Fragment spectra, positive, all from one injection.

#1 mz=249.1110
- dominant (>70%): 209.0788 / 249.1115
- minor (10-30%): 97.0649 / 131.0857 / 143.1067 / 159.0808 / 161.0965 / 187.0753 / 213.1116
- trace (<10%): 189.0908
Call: The ion is C14H17O4+. It comes off at 112 s.

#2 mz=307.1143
- dominant (>70%): 207.1380 / 307.1147 [C14H20NaO6+ precursor]
- major (30-70%): 101.0597 [C5H9O2+] / 149.0961 [C10H13O+] / 225.1485
- minor (10-30%): 99.0441 [C5H7O2+] / 143.1066 [C8H15O2+] / 153.0909 [C9H13O2+] / 208.1415 / 243.1588
Call: Tentative composition C14H20NaO6+. Another ion of the same compound would help confirm this. (p = 0.67). It comes off at 110 s.

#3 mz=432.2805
- dominant (>70%): 89.0598 [C4H9O2+ (piece *CCOCCO)]
- major (30-70%): 133.0860 [C6H13O3+ (piece *CCOCCOCCO)]
- minor (10-30%): 177.1122 [C8H17O4+ (piece *CCOCCOCCOCCO)] / 415.2541 [C18H39O10+ (loss of NH3)]
- trace (<10%): 87.0442 [C4H7O2+] / 90.0631 / 131.0704 / 134.0894 / 221.1387 / 416.2578
Call: [M+NH4]+ of C18H38O10, probably Nonaethylene glycol, OCCOCCOCCOCCOCCOCCOCCOCCOCCO. Likely class: Organooxygen compounds. (p = 0.88). It comes off at 114 s.
Candidates for C18H38O10 [M+NH4]+, with the chance of each: Nonaethylene glycol, OCCOCCOCCOCCOCCOCCOCCOCCOCCO 0.88; something else 0.12

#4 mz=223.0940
- dominant (>70%): 223.0943 [C10H16NaO4+ precursor]
- minor (10-30%): 87.0442 [C4H7O2+] / 123.0804 [C8H11O+] / 136.1121 / 151.0754 [C9H11O2+ (loss of CH5NaO2)]
- trace (<10%): 99.0441 [C5H7O2+] / 165.0913 [C10H13O2+ (loss of H3NaO2)] / 169.0860 [C9H13O3+ (loss of CH3NaO)] / 187.0964 [C9H15O4+ (loss of CHNa)] / 206.1171
Call: C10H16NaO4+; most likely C10H16O4 as [M+Na]+. No structure assigned. A better scan would help confirm this. (p = 0.88). It comes off at 103 s.

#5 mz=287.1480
- dominant (>70%): 167.0703 [C9H11O3+]
- major (30-70%): 163.0754 / 195.1015 [C11H15O3+ (loss of C3H8O3)] / 213.1122 [C11H17O4+ (loss of C3H6O2)]
- minor (10-30%): 107.0491 [C7H7O+] / 135.0804 [C9H11O+] / 168.0737 / 207.1381 [C13H19O2+ (loss of CH4O4)]
- trace (<10%): 149.0961 [C10H13O+] / 211.0965 [C11H15O4+ (loss of C3H8O2)]
Call: C14H23O6+; most likely C14H22O6 as [M+H]+. No structure assigned. (p = 0.86). It comes off at 110 s.
Candidates for C14H22O6 [M+H]+, with the chance of each: COc1cc(CCCO)cc(OC)c1OC(CO)CO 0.14; something else 0.86

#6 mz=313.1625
- dominant (>70%): 123.0417 [C5H8NaO2+] / 313.1621 [C14H26NaO6+ precursor]
- minor (10-30%): 59.0497 [C3H7O+] / 89.0598 [C4H9O2+] / 103.0754 [C5H11O2+] / 133.0859 [C6H13O3+] / 151.0393 [C8H7O3+] / 243.0538 / 297.1900
- trace (<10%): 209.1169 [C12H17O3+]
Call: C14H26NaO6+; most likely C14H26O6 as [M+Na]+. No structure assigned. (p = 0.82). It comes off at 112 s.

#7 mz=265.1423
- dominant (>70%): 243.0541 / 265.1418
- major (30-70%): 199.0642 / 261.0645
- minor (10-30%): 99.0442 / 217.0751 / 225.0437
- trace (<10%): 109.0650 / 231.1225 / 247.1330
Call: By mass alone: 109.0650 C7H9O+, 99.0442 C5H7O2+. No formula scored well. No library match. It comes off at 113 s.

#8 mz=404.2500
- dominant (>70%): 87.0442 [C4H7O2+]
- major (30-70%): 85.0285 [C4H5O2+] / 123.1168 [C9H15+] / 207.1380 [C13H19O2+]
- minor (10-30%): 89.0598 [C4H9O2+] / 131.0702 [C6H11O3+] / 133.0858 [C6H13O3+] / 189.1274 [C13H17O+]
- trace (<10%): 113.0598 [C6H9O2+] / 175.0968 [C8H15O4+]
Call: Tentative composition C16H38NO10+. Another ion of the same compound would help confirm this. (p = 0.71). It comes off at 105 s.

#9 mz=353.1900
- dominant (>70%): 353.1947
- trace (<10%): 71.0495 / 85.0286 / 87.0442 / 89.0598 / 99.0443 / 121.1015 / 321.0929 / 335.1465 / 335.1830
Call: Formula candidates: C14H29N2O8+ 0.73. If right, neutral C14H28N2O8, [M+H]+. Under C14H29N2O8+: main product ions: 335.1830 C14H27N2O7+, 121.1015 C9H13+, 99.0443 C5H7O2+, 89.0598 C4H9O2+, 87.0442 C4H7O2+, 85.0286 C4H5O2+, 71.0495 C4H7O+. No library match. It comes off at 112 s.

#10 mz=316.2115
- dominant (>70%): 102.0914 [C5H12NO+]
- major (30-70%): 316.2116 [C16H30NO5+ precursor]
- minor (10-30%): 123.1168 [C9H15+] / 149.0598 [C9H9O2+]
- trace (<10%): 62.0605 [C2H8NO+] / 81.0700 [C6H9+] / 103.0946 / 115.0389 [C5H7O3+] / 194.0573 / 209.0809
Call: C16H30NO5+; most likely C16H29NO5 as [M+H]+. No structure assigned. (p = 0.88). It comes off at 102 s.
Candidates for C16H29NO5 [M+H]+, with the chance of each: COC(=O)CCC(=O)OCCN1C(C)(C)CC(O)CC1(C)C 0.11; CC1(C)CC(OC(=O)CCCC(=O)O)CC(C)(C)N1CCO (in silico) 0.03; COC(=O)CCC(=O)OC1CC(C)(C)N(CCO)C(C)(C)C1 (in silico) 0.03; something else 0.83

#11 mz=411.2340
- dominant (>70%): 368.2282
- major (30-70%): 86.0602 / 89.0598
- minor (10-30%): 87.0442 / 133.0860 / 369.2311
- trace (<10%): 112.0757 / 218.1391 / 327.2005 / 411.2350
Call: Mass differences fit HNCO to 368.2282. By mass alone: 89.0598 C4H9O2+, 87.0442 C4H7O2+, 86.0602 C4H8NO+. Often a marker: 89.0598 (polyethylene glycol unit); isomers are possible. Formula candidates: C17H35N2O9+ 0.19. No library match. It comes off at 104 s.

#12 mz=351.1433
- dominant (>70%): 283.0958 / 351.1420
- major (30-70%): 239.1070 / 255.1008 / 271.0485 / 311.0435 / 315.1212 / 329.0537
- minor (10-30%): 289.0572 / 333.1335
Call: Mass differences fit H2O to 333.1335, 2 H2O to 315.1212. Formula candidates: C18H23O7+ 0.79. If right, neutral C18H22O7, [M+H]+. Under C18H23O7+: peaks explained: 333.1335 C18H21O6+, 315.1212 C18H19O5+, 283.0958 C17H15O4+, 255.1008 C16H15O3+, 239.1070 C16H15O2+. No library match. It comes off at 109 s.

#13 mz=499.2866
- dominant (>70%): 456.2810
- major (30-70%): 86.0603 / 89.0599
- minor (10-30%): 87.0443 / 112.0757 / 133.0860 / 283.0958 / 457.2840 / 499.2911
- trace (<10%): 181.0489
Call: Mass differences fit HNCO to 456.2810. By mass alone: 89.0599 C4H9O2+, 87.0443 C4H7O2+, 86.0603 C4H8NO+. Often a marker: 89.0599 (polyethylene glycol unit); isomers are possible. No formula scored well. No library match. It comes off at 113 s.

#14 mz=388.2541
- dominant (>70%): 89.0598 [C4H9O2+ (piece *CCOCCO)]
- major (30-70%): 133.0859 [C6H13O3+ (piece *CCOCCOCCO)]
- minor (10-30%): 177.1121 [C8H17O4+ (piece *CCOCCOCCOCCO)] / 371.2277 [C16H35O9+ (loss of NH3)]
- trace (<10%): 87.0442 / 90.0630 / 134.0893 / 221.1382 / 283.1745 / 372.2312
Call: [M+NH4]+ of C16H34O9, probably Octaethylene glycol, OCCOCCOCCOCCOCCOCCOCCOCCO. Likely class: Organooxygen compounds. (p = 0.90). It comes off at 109 s.
Candidates for C16H34O9 [M+NH4]+, with the chance of each: Octaethylene glycol, OCCOCCOCCOCCOCCOCCOCCOCCO 0.90; something else 0.10

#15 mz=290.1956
- dominant (>70%): 125.0598 [C7H9O2+] / 139.0389 [C7H7O3+] / 209.1172 [C12H17O3+ (loss of C2H11NO2)] / 227.1281 [C12H19O4+ (loss of C2H9NO)] / 237.1121
- major (30-70%): 99.0443 [C5H7O2+] / 149.0967 [C10H13O+] / 151.0751 [C9H11O2+] / 195.1014 [C11H15O3+ (loss of C3H13NO2)] / 255.1224
Call: Tentative composition C14H28NO5+. A better scan would help confirm this. (p = 0.72). It comes off at 102 s.

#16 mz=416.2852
- dominant (>70%): 89.0598 [C4H9O2+] / 133.0859 [C6H13O3+]
- major (30-70%): 371.2277 [C16H35O9+ (loss of C2H7N)]
- minor (10-30%): 177.1122 [C8H17O4+]
- trace (<10%): 87.0442 [C4H7O2+] / 103.0390 [C4H7O3+] / 134.0893 / 283.1746 / 372.2312 / 416.2853 [C18H42NO9+ precursor]
Call: C18H42NO9+; most likely C18H38O9 as [M+NH4]+. No structure assigned. (p = 0.84). It comes off at 110 s.
Candidates for C18H38O9 [M+NH4]+, with the chance of each: 3,6,9,12,15,18,21,24-octaoxahexacosan-1-ol, CCOCCOCCOCCOCCOCCOCCOCCOCCO 0.41; something else 0.59

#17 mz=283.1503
- dominant (>70%): 283.1507 [C13H24NaO5+ precursor]
- minor (10-30%): 265.1406 [C13H22NaO4+ (loss of H2O)]
- trace (<10%): 89.0598 [C4H9O2+] / 95.0492 [C6H7O+] / 99.0441 [C5H7O2+] / 133.0858 [C6H13O3+] / 205.1220 [C13H17O2+ (loss of H7NaO3)] / 225.1098 [C10H18NaO4+ (loss of C3H6O)] / 247.1356 / 266.1439
Call: C13H24NaO5+; most likely C13H24O5 as [M+Na]+. No structure assigned. A better scan would help confirm this. (p = 0.70). It comes off at 108 s.

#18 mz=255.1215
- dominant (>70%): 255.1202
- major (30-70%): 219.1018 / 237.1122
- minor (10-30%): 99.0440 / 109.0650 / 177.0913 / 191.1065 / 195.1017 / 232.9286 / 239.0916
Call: Mass differences fit H2O to 237.1122, C2H4O2 to 195.1017, CH2O2 + H2O to 191.1065. Formula candidates: C13H19O5+ 0.89. If right, neutral C13H18O5, [M+H]+. Under C13H19O5+: fragment formulas: 239.0916 C12H15O5+, 237.1122 C13H17O4+, 219.1018 C13H15O3+, 195.1017 C11H15O3+, 191.1065 C12H15O2+, 177.0913 C11H13O2+, 109.0650 C7H9O+, 99.0440 C5H7O2+. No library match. It comes off at 111 s.

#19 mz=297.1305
- dominant (>70%): 297.1310 [C13H22NaO6+ precursor]
- trace (<10%): 87.0443 [C4H7O2+] / 89.0599 [C4H9O2+] / 175.0969 [C8H15O4+] / 191.0706 [C11H11O3+] / 195.1223 [C8H19O5+] / 232.9285 / 237.1105 [C11H18NaO4+ (loss of C2H4O2)] / 250.9393 / 279.1210 [C13H20NaO5+ (loss of H2O)]
Call: C13H22NaO6+; most likely C13H22O6 as [M+Na]+. No structure assigned. A better scan would help confirm this. (p = 0.86). It comes off at 101 s.

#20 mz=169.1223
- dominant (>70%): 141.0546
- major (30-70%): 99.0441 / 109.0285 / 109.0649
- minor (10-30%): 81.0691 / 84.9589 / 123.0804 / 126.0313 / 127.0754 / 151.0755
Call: C10H17O2+; most likely C10H16O2 as [M+H]+. No structure assigned. It comes off at 108 s.

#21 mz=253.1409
- dominant (>70%): 253.1411 [C12H22NaO4+ precursor]
- minor (10-30%): 99.0442 [C5H7O2+] / 159.0805
- trace (<10%): 87.0442 [C4H7O2+] / 109.0649 [C7H9O+] / 123.0805 [C8H11O+] / 135.0805 [C9H11O+] / 149.0597 / 175.1115 [C12H15O+ (loss of H7NaO3)] / 235.1319 [C12H20NaO3+ (loss of H2O)]
Call: Tentative composition C12H22NaO4+. This spectrum alone may not be enough to confirm it. (p = 0.73). It comes off at 114 s.

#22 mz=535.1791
- dominant (>70%): 535.1787 [C24H32NaO12+ precursor]
- minor (10-30%): 251.1243 [C12H20NaO4+]
- trace (<10%): 108.8874 / 133.0854 [C6H13O3+] / 213.0747 [C8H14NaO5+] / 277.1046 [C13H18NaO5+] / 299.0611 [C9H15O11+] / 307.1145 [C14H20NaO6+] / 381.3328 / 525.5467
Call: Tentative composition C24H32NaO12+. (p = 0.71). It comes off at 108 s.

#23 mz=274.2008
- dominant (>70%): 95.0492 [C6H7O+] / 153.0911
- major (30-70%): 99.0441 [C5H7O2+] / 211.1329 [C12H19O3+ (loss of C2H9NO)]
- minor (10-30%): 74.0968 / 101.0599 [C5H9O2+] / 109.0648 [C7H9O+] / 111.0806 [C7H11O+] / 151.1116 / 274.2009 [C14H28NO4+ precursor]
Call: Tentative composition C14H28NO4+. (p = 0.69). It comes off at 102 s.

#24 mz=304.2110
- dominant (>70%): 99.0442 [C5H7O2+] / 223.1332 [C13H19O3+ (loss of C2H11NO2)] / 241.1436 [C13H21O4+ (loss of C2H9NO)]
- major (30-70%): 139.0391 [C7H7O3+] / 141.0912 [C8H13O2+] / 158.0602 / 205.1228 [C13H17O2+ (loss of C2H13NO3)] / 269.1385
- minor (10-30%): 137.0598 [C8H9O2+] / 251.1273
Call: Tentative composition C15H30NO5+. Another ion of the same compound would help confirm this. (p = 0.54). It comes off at 114 s.

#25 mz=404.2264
- dominant (>70%): 123.1168 [C9H15+] / 207.1380 [C13H19O2+]
- major (30-70%): 85.0285 [C4H5O2+] / 87.0442 [C4H7O2+]
- minor (10-30%): 124.1202 / 147.1167 [C11H15+] / 189.1274 [C13H17O+] / 208.1415 / 225.1485 [C13H21O3+]
- trace (<10%): 109.1012 [C8H13+]
Call: Tentatively CC(=O)C=C(O)C1=C(C)CC(OC2OC(CO)C(O)C(O)C2O)CC1(C)C or a related isomer (C19H30O8, [M+NH4]+). (p = 0.51). It comes off at 107 s.
Candidates for C19H30O8 [M+NH4]+, with the chance of each: CC(=O)C=C(O)C1=C(C)CC(OC2OC(CO)C(O)C(O)C2O)CC1(C)C 0.30; CC(=O)C=CC12OC1(C)CC(OC1OC(CO)C(O)C(O)C1O)CC2(C)C 0.05; Citroside A, CC(=O)C=C=C1C(C)(C)CC(O)CC1(C)OC1OC(CO)C(O)C(O)C1O 0.04; something else 0.61

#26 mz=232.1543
- dominant (>70%): 158.9967 / 179.1066 [C11H15O2+ (loss of 2 H2O + NH3)] / 213.0776
- major (30-70%): 99.0440 [C5H7O2+] / 119.0856 [C9H11+] / 133.1011 [C10H13+ (loss of CH9NO4)] / 151.0755 [C9H11O2+ (loss of C2H11NO2)] / 177.0070 / 179.0705 / 197.1174 [C11H17O3+ (loss of H2O + NH3)]
Call: C11H22NO4+; most likely C11H18O4 as [M+NH4]+. No structure assigned. (p = 0.83). It comes off at 105 s.

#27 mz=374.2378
- dominant (>70%): 87.0442 [C4H7O2+]
- minor (10-30%): 89.0598 [C4H9O2+] / 131.0703 [C6H11O3+] / 133.0861 [C6H13O3+] / 219.1227 / 222.1127
- trace (<10%): 113.0597 [C6H9O2+] / 123.0439 [C7H7O2+] / 150.0911 [C9H12NO+] / 307.1737 [C14H27O7+ (loss of CH9NO2)]
Call: C15H36NO9+; most likely C15H32O9 as [M+NH4]+. No structure assigned. A better scan would help confirm this. (p = 0.71). It comes off at 108 s.

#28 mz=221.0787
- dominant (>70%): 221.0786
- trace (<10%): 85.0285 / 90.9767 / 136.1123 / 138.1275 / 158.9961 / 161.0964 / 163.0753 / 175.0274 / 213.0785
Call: Tentative composition C10H14NaO4+. A better scan would help confirm this. It comes off at 106 s.

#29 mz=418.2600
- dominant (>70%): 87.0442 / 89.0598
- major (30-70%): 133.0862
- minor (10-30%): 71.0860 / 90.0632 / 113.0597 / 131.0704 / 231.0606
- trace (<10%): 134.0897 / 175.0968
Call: By mass alone: 133.0862 C6H13O3+, 89.0598 C4H9O2+, 87.0442 C4H7O2+, 71.0860 C5H11+. Often a marker: 133.0862 (polyethylene glycol unit), 89.0598 (polyethylene glycol unit); isomers are possible. Formula candidates: C24H36NO5+ 0.23. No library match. It comes off at 114 s.

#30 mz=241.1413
- dominant (>70%): 241.1416 [C11H22NaO4+ precursor]
- major (30-70%): 95.0492 [C6H7O+] / 99.0441 [C5H7O2+] / 123.0804 [C8H11O+] / 217.0384
- minor (10-30%): 109.0649 [C7H9O+] / 165.0911 / 181.0856 / 199.0277 / 201.0208
Call: C11H22NaO4+; most likely C11H22O4 as [M+Na]+. No structure assigned. Another ion of the same compound would help confirm this. (p = 0.88). It comes off at 102 s.

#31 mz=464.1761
- dominant (>70%): 103.0390 [C4H7O3+] / 127.0390 [C6H7O3+] / 145.0496 [C6H9O4+]
- major (30-70%): 85.0286 [C4H5O2+]
- minor (10-30%): 97.0285 [C5H5O2+] / 109.0285 [C6H5O2+] / 163.0602 [C6H11O5+] / 207.0653 [C11H11O4+] / 231.0652 [C13H11O4+] / 249.0758 [C13H13O5+]
Call: Tentatively COc1cc(OC2OC(COC(=O)CC(C)(O)CC(=O)O)C(O)C(O)C2O)ccc1O or a related isomer (C19H26O12, [M+NH4]+). (p = 0.51). It comes off at 100 s.
Candidates for C19H26O12 [M+NH4]+, with the chance of each: COc1cc(OC2OC(COC(=O)CC(C)(O)CC(=O)O)C(O)C(O)C2O)ccc1O 0.28; something else 0.72

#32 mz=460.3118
- dominant (>70%): 89.0598 [C4H9O2+] / 133.0860 [C6H13O3+]
- minor (10-30%): 177.1123 [C8H17O4+] / 415.2542 [C18H39O10+ (loss of C2H7N)] / 460.3116 [C20H46NO10+ precursor]
- trace (<10%): 87.0443 [C4H7O2+] / 103.0391 [C4H7O3+] / 134.0892 / 221.1388 [C10H21O5+] / 416.2578
Call: Tentatively PEG-10EO, CCOCCOCCOCCOCCOCCOCCOCCOCCOCCO (C20H42O10, [M+NH4]+). (p = 0.55). It comes off at 115 s.
Candidates for C20H42O10 [M+NH4]+, with the chance of each: PEG-10EO, CCOCCOCCOCCOCCOCCOCCOCCOCCOCCO 0.55; something else 0.45

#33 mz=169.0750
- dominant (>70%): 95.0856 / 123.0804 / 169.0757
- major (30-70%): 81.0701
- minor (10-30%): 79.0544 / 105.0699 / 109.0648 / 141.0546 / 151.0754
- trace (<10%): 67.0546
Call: Tentative composition C11H9N2+. Possibly formed in the source. Much of the strong signal is not assigned to this ion. It comes off at 111 s.

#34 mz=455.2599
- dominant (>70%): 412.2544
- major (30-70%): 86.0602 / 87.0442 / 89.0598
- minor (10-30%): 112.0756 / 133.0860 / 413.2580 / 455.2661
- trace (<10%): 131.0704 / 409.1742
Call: Mass differences fit HNCO to 412.2544. By mass alone: 89.0598 C4H9O2+, 87.0442 C4H7O2+, 86.0602 C4H8NO+. Often a marker: 89.0598 (polyethylene glycol unit); isomers are possible. Formula candidates: C19H39N2O10+ 0.14. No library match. It comes off at 109 s.

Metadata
Organism: Homo sapiens
MS platform: Q Exactive
Sample: time: day 4; material: oral cavity swab; method: C18 reverse phase, positive ESI, Q Exactive; extract: ethanol-water (9:1)
Repository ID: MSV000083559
